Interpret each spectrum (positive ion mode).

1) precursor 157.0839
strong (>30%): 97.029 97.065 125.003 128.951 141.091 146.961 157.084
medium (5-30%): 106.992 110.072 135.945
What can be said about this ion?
Tentative composition C6H14NaO3+. This spectrum alone may not be enough to confirm it. Much of the strong signal is not assigned to this ion. tR 0.7 min.

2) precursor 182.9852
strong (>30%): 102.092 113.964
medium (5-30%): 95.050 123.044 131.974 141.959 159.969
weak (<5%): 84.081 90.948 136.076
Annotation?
Likely iron adduct ion: FeC5H7N2O2+. tR 0.6 min.

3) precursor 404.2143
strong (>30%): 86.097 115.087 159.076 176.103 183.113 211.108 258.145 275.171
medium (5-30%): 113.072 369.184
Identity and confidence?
Peaks explained: 258.145 C11H20N3O4+, 211.108 C10H15N2O3+, 176.103 C6H14N3O3+, 159.076 C6H11N2O3+. [M+H]+ of C16H29N5O7; a weak lead is CC(C)C(NC(=O)C(N)CCC(=O)O)C(=O)NC(CCCNC(N)=O)C(=O)O or something close to it. tR 0.6 min.
Structure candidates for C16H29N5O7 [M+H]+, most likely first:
  CC(C)C(NC(=O)C(N)CCC(=O)O)C(=O)NC(CCCNC(N)=O)C(=O)O (63%)
  other (37%)

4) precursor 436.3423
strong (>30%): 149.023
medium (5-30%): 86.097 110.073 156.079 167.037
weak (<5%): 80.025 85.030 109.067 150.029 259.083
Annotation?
Ion C26H46NO4+, likely [M+NH4]+ of C26H42O4; structure open. tR 0.7 min.
Structure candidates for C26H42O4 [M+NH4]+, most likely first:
  Dinonyl phthalate, CCCCCCCCCOC(=O)c1ccccc1C(=O)OCCCCCCCCC (10%)
  dinonan-2-yl benzene-1,3-dicarboxylate, CCCCCCCC(C)OC(=O)c1cccc(C(=O)OC(C)CCCCCCC)c1 (3%)
  Di(2,6-dimethyl-4-heptyl) phthalate, CC(C)CC(CC(C)C)OC(=O)c1ccccc1C(=O)OC(CC(C)C)CC(C)C (3%)
  other (84%)

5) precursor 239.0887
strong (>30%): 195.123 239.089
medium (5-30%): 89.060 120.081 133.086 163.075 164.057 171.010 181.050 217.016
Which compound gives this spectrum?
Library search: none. No confident formula. Precursor loses C2H5NO2 to 164.057. Small ions: 133.086 C6H13O3+, 120.081 C8H10N+, 89.060 C4H9O2+. Commonly read as 133.086 (polyethylene glycol unit), 120.081 (phenylalanine immonium), 89.060 (polyethylene glycol unit), though other structures fit. tR 0.7 min.

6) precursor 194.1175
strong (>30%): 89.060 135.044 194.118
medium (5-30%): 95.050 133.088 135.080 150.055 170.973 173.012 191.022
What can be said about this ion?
Fragment formulas: 150.055 C8H8NO2+, 135.044 C8H7O2+, 95.050 C6H7O+. Ion C11H16NO2+, likely [M+H]+ of C11H15NO2; structure open. tR 0.7 min.

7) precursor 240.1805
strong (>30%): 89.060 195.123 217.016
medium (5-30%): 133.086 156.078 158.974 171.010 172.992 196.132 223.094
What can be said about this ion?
[M+NH4]+ of C10H22O5, probably 3,6,9,12-Tetraoxatetradecan-1-ol, CCOCCOCCOCCOCCO. This scan alone may not settle the call. tR 0.6 min.
Structure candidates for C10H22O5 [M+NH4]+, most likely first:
  3,6,9,12-Tetraoxatetradecan-1-ol, CCOCCOCCOCCOCCO (72%)
  other (28%)

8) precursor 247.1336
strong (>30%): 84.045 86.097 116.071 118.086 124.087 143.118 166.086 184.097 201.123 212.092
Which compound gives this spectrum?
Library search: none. No confident formula. Small ions: 124.087 C6H10N3+, 86.097 C5H12N+, 84.045 C4H6NO+. Commonly read as 86.097 (leucine or isoleucine immonium), 84.045 (glutamate or glutamine fragment), though other structures fit. tR 0.6 min.

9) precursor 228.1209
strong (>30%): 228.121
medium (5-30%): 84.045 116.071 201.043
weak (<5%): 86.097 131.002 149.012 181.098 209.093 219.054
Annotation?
Tentative composition C9H19NNaO4+. Another ion of the same compound would help confirm this. tR 0.6 min.

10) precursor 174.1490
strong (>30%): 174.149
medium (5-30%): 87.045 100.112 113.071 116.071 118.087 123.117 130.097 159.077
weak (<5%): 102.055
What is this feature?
Assigned ions: 118.087 C5H12NO2+, 116.071 C5H10NO2+, 87.045 C4H7O2+. Ion C9H20NO2+, likely [M+H]+ of C9H19NO2; structure open. tR 0.7 min.

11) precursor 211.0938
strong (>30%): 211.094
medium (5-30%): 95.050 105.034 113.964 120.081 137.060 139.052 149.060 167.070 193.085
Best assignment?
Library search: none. No confident formula. Small ions: 120.081 C8H10N+. Commonly read as 120.081 (phenylalanine immonium), though other structures fit. tR 0.6 min.

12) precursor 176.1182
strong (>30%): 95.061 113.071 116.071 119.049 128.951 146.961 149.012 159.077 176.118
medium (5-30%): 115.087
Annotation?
Tentative composition C10H14N3+. This scan alone may not settle the call. Much of the strong signal is not assigned to this ion. tR 0.6 min.

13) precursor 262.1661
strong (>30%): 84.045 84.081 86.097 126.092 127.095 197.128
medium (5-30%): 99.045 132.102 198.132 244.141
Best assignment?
Tentative composition C12H24NO5+. This scan alone may not settle the call. tR 0.7 min.

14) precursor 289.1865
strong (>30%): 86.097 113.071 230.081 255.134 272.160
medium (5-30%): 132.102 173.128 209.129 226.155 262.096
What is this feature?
Peaks explained: 272.160 C12H22N3O4+, 113.071 C5H9N2O+, 86.097 C5H12N+. Tentative composition C12H25N4O4+. tR 0.7 min.

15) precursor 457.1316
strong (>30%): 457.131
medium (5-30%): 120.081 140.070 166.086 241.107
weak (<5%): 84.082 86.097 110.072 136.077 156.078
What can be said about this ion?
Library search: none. No confident formula. Small ions: 120.081 C8H10N+. Commonly read as 120.081 (phenylalanine immonium), though other structures fit. tR 0.6 min.

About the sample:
Listed for the study as a whole: Homo sapiens, environmental samples
Acquired on: Orbitrap (Q-Exactive)
Study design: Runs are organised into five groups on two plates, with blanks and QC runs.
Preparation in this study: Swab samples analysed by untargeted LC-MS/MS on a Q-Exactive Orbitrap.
Material: swab
Accession: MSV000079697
